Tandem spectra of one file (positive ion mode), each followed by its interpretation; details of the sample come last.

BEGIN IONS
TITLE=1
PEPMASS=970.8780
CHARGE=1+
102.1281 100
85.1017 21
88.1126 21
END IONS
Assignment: Best ion formula, uncertain: C62H116NO6+. This scan alone may not settle the call. Estimated probability 0.86. Eluted at 16.0 min. CE 40.
Assigned peaks: 85.1017: C6H13+

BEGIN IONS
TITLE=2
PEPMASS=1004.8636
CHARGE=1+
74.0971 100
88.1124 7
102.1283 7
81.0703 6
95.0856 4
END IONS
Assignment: Best ion formula, uncertain: C65H114NO6+. Class: Glycerolipids. Estimated probability 0.86. Eluted at 16.0 min. CE 40.
Assigned peaks: 81.0703: C6H9+; 95.0856: C7H11+

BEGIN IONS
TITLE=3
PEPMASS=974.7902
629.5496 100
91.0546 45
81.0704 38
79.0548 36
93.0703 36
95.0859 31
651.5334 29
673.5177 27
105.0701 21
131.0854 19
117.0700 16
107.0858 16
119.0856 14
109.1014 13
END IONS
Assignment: Fragments with one fitting formula: 131.0854 C10H11+, 119.0856 C9H11+, 117.0700 C9H9+, 109.1014 C8H13+, 107.0858 C8H11+, 105.0701 C8H9+, 95.0859 C7H11+, 93.0703 C7H9+, 91.0546 C7H7+, 81.0704 C6H9+, 79.0548 C6H7+. Commonly read as 91.0546 (benzyl or tropylium), though other structures fit. The spectrum may be mixed. Eluted at 16.0 min. CE 40.

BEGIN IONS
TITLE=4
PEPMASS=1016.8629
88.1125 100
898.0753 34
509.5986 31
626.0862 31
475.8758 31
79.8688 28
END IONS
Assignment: Best ion formula, uncertain: C66H114NO6+. Some main peaks are unassigned, so the spectrum may be mixed. Eluted at 15.9 min. CE 40.

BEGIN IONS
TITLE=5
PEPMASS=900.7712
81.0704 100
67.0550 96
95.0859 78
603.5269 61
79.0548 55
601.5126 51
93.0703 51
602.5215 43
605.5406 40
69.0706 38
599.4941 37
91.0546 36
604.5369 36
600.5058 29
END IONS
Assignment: Fragments with one fitting formula: 95.0859 C7H11+, 93.0703 C7H9+, 91.0546 C7H7+, 81.0704 C6H9+, 79.0548 C6H7+, 69.0706 C5H9+, 67.0550 C5H7+. Commonly read as 91.0546 (benzyl or tropylium), though other structures fit. The spectrum may be mixed. Eluted at 15.9 min. CE 40.

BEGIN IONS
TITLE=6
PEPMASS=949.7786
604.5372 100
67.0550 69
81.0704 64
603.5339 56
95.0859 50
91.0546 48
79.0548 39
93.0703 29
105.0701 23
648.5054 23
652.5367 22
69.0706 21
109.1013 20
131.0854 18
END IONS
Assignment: Fragments with one fitting formula: 131.0854 C10H11+, 109.1013 C8H13+, 105.0701 C8H9+, 95.0859 C7H11+, 93.0703 C7H9+, 91.0546 C7H7+, 81.0704 C6H9+, 79.0548 C6H7+, 69.0706 C5H9+, 67.0550 C5H7+. Commonly read as 91.0546 (benzyl or tropylium), though other structures fit. The spectrum may be mixed. Eluted at 15.9 min. CE 40.

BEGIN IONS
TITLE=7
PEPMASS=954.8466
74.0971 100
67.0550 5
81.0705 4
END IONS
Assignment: Best ion formula, uncertain: C61H112NO6+. The call may need more than this one scan. Estimated probability 0.61. Eluted at 15.9 min. CE 40.
Assigned peaks: 67.0550: C5H7+; 81.0705: C6H9+

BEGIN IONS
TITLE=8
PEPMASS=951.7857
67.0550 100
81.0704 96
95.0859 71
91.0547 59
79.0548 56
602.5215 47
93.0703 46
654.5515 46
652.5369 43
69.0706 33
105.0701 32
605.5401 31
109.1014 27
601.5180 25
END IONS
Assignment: Fragments with one fitting formula: 109.1014 C8H13+, 105.0701 C8H9+, 95.0859 C7H11+, 93.0703 C7H9+, 91.0547 C7H7+, 81.0704 C6H9+, 79.0548 C6H7+, 69.0706 C5H9+, 67.0550 C5H7+. Commonly read as 91.0547 (benzyl or tropylium), though other structures fit. The spectrum may be mixed. Eluted at 16.0 min. CE 40.

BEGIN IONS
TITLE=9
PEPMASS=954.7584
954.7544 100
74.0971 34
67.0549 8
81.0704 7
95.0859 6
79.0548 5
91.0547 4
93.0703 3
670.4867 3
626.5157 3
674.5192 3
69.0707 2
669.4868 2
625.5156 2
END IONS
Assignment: The ion is C61H102NaO6+. The selected precursor is its M+1 isotope peak. The spectrum may be mixed. Eluted at 15.9 min. CE 40.

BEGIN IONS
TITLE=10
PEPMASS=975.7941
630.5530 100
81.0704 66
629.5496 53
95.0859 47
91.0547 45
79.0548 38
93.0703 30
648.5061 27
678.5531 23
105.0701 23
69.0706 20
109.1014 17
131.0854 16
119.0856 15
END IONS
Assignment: Fragments with one fitting formula: 131.0854 C10H11+, 119.0856 C9H11+, 109.1014 C8H13+, 105.0701 C8H9+, 95.0859 C7H11+, 93.0703 C7H9+, 91.0547 C7H7+, 81.0704 C6H9+, 79.0548 C6H7+, 69.0706 C5H9+. Commonly read as 91.0547 (benzyl or tropylium), though other structures fit. The spectrum may be mixed. Eluted at 15.9 min. CE 40.

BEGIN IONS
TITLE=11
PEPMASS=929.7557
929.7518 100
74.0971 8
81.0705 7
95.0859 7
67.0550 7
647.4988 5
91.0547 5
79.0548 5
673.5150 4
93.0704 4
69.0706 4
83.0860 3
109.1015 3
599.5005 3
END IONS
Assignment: Fragments with one fitting formula: 109.1015 C8H13+, 95.0859 C7H11+, 93.0704 C7H9+, 91.0547 C7H7+, 83.0860 C6H11+, 81.0705 C6H9+, 79.0548 C6H7+, 74.0971 C4H12N+, 69.0706 C5H9+, 67.0550 C5H7+. Commonly read as 91.0547 (benzyl or tropylium), though other structures fit. The spectrum may be mixed. Eluted at 16.0 min. CE 40.

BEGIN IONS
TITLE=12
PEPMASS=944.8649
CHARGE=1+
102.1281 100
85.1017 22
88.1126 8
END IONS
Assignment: Best ion formula, uncertain: C60H114NO6+. The call may need more than this one scan. Estimated probability 0.61. Eluted at 16.0 min. CE 40.
Assigned peaks: 85.1017: C6H13+

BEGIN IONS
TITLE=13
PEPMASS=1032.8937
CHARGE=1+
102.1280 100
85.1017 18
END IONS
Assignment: Best ion formula, uncertain: C67H118NO6+. Class: Glycerolipids. Estimated probability 0.81. Eluted at 15.9 min. CE 40.
Assigned peaks: 85.1017: C6H13+

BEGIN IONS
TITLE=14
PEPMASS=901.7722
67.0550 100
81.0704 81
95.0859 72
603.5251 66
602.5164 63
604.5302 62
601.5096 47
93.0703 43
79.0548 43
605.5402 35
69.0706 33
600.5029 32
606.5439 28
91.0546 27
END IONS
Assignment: Fragments with one fitting formula: 95.0859 C7H11+, 93.0703 C7H9+, 91.0546 C7H7+, 81.0704 C6H9+, 79.0548 C6H7+, 69.0706 C5H9+, 67.0550 C5H7+. Commonly read as 91.0546 (benzyl or tropylium), though other structures fit. The spectrum may be mixed. Eluted at 15.9 min. CE 40.

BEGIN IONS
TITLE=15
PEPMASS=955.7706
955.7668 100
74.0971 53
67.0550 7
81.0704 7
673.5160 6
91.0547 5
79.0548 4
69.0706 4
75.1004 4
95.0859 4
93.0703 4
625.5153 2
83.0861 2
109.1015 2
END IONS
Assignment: Fragments with one fitting formula: 95.0859 C7H11+, 93.0703 C7H9+, 91.0547 C7H7+, 81.0704 C6H9+, 79.0548 C6H7+, 74.0971 C4H12N+, 69.0706 C5H9+, 67.0550 C5H7+. The spectrum may be mixed. Eluted at 16.0 min. CE 40.

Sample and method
Species: Mus musculus
MS platform: Thermo Q Exactive Plus Orbitrap
Method: positive ion mode, reversed phase C18
Time: 3 days post-surgery
Material: heart
Treatment: sham surgery (control)
Genotype: Fgf21 floxed control (wild type)
Run details: sample source: Heart
Study: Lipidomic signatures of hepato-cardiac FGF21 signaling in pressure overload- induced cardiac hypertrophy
